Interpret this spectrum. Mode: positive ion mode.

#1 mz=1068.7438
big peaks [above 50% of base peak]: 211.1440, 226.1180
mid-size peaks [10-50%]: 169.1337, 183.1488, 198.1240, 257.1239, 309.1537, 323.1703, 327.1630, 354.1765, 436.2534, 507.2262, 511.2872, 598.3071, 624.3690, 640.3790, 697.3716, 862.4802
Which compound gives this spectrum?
Low-mass fragments fit 169.1337 C9H17N2O+. It comes off at 5.0 min.

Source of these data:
Species: Homo sapiens
MS platform: maXis
Study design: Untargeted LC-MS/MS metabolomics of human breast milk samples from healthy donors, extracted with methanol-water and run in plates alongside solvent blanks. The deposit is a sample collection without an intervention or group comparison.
Sample: material: breast milk; clinical group: healthy; extract: methanol-water (4:1); method: positive ESI, C18 RP-UPLC, maXis Impact, 10 uL injection
Accession: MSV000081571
